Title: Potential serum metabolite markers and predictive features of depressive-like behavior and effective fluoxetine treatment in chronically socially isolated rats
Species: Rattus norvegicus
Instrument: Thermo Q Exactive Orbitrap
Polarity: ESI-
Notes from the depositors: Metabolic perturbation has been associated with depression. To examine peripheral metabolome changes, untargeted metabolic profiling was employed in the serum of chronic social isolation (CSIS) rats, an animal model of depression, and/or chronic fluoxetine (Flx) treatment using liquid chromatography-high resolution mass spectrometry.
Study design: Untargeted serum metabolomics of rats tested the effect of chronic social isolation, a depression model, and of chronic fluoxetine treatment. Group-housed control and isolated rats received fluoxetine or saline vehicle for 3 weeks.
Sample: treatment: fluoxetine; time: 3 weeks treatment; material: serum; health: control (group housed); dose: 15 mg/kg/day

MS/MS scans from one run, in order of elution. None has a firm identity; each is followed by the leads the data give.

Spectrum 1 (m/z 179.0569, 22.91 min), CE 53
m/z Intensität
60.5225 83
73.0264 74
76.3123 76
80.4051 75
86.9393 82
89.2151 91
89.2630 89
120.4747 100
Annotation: Tentative composition C7H7N4O2-. This ion alone may not settle the call. Much of the strong signal is not assigned to this ion. The spectrum may be mixed.

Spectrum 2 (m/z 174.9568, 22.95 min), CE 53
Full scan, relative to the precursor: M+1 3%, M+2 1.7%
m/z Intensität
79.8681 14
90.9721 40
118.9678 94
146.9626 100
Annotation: Reads as calcium adduct ion (CaC3H3O6-).

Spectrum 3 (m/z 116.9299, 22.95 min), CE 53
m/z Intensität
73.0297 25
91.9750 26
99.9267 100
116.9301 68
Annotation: Likely inorganic or metal-containing ion. A better scan would help confirm this. The spectrum may be mixed.

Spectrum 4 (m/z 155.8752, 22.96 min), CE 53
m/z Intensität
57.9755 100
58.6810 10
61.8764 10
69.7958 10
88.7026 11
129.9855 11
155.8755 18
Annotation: Likely inorganic or metal-containing ion. A better scan would help confirm this.

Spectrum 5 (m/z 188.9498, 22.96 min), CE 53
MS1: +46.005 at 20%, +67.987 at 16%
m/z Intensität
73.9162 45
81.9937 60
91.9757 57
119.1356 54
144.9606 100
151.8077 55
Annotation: Likely inorganic or metal-containing ion.

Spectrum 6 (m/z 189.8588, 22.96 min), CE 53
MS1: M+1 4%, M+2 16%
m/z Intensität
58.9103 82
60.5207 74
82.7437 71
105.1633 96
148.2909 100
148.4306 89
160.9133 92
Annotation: Likely inorganic or metal-containing ion. A better scan would help confirm this.

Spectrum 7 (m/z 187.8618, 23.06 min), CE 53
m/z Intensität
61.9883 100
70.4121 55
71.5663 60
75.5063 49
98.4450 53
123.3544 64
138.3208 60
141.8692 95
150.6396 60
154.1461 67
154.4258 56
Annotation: Likely inorganic or metal-containing ion. A better scan would help confirm this.

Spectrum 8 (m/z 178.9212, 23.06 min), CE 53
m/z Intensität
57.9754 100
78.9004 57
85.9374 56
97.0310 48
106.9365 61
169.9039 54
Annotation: Likely inorganic or metal-containing ion. The spectrum may be mixed.

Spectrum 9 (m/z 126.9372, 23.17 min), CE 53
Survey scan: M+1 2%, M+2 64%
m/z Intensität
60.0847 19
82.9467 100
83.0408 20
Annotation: Likely inorganic or metal-containing ion.

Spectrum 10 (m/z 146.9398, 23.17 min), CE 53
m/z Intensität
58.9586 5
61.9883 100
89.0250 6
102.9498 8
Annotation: Likely inorganic or metal-containing ion. A better scan would help confirm this. The spectrum may be mixed.

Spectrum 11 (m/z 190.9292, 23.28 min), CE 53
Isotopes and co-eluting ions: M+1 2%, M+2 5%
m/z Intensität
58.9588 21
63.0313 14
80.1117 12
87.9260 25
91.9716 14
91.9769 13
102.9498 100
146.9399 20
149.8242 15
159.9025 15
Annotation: Likely inorganic or metal-containing ion.

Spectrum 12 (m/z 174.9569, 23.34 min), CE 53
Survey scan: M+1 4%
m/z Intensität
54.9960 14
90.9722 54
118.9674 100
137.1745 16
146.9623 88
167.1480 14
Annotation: Reads as calcium adduct ion (CaC3H3O6-).

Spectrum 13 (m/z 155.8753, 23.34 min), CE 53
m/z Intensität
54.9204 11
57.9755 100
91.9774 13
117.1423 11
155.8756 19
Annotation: Likely inorganic or metal-containing ion.

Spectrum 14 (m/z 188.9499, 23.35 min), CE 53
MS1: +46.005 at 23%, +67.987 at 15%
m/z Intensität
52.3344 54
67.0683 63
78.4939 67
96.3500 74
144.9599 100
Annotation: Likely inorganic or metal-containing ion. A better scan would help confirm this.

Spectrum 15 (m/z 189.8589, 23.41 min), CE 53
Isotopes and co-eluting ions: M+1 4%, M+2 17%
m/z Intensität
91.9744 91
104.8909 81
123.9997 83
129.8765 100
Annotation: Likely inorganic or metal-containing ion.

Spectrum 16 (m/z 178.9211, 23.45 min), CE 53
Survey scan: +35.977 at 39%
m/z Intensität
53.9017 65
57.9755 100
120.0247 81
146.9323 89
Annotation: Likely inorganic or metal-containing ion.

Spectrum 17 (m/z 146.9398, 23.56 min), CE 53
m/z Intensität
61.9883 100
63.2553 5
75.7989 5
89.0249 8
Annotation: Likely inorganic or metal-containing ion. A better scan would help confirm this. The spectrum may be mixed.

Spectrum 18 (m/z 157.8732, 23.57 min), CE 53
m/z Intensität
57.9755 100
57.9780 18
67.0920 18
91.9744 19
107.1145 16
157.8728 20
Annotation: Likely inorganic or metal-containing ion.

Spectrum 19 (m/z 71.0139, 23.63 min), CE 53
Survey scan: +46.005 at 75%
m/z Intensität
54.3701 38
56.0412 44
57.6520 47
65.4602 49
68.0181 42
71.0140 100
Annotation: Tentative composition C3H3O2-. This ion alone may not settle the call. Much of the strong signal is not assigned to this ion.

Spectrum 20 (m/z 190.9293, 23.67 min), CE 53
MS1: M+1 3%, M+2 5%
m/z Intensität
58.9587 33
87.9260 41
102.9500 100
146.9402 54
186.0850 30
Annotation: Likely inorganic or metal-containing ion.

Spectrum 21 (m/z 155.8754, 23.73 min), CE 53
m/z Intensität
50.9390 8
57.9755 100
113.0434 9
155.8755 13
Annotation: Likely inorganic or metal-containing ion. A better scan would help confirm this.

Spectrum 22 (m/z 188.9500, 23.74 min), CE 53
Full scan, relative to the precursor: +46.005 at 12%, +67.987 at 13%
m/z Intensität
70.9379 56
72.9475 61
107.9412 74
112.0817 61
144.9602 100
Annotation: Likely inorganic or metal-containing ion.

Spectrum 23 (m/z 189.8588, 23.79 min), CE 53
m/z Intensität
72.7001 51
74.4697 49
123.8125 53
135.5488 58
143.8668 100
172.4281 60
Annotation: Likely inorganic or metal-containing ion. A better scan would help confirm this.

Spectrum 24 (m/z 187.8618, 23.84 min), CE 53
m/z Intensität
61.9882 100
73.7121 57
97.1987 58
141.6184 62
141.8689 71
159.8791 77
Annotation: Likely inorganic or metal-containing ion.

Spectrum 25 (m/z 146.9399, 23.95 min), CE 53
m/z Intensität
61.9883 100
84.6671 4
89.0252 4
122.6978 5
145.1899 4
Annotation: Likely inorganic or metal-containing ion. A better scan would help confirm this. The spectrum may be mixed.

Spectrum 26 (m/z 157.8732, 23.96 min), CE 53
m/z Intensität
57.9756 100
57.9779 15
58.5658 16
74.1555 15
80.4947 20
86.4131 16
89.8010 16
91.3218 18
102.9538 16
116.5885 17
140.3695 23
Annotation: Likely inorganic or metal-containing ion. A better scan would help confirm this.

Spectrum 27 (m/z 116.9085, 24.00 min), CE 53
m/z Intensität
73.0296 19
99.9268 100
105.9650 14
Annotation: Likely inorganic or metal-containing ion.

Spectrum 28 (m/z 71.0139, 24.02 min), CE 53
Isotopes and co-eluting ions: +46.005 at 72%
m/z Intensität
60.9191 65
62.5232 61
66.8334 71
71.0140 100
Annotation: Tentative composition C3H3O2-. This ion alone may not settle the call. Much of the strong signal is not assigned to this ion.

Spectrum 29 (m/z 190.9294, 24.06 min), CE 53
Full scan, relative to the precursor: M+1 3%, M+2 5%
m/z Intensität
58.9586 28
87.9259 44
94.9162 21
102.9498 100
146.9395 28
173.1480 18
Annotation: Likely inorganic or metal-containing ion.
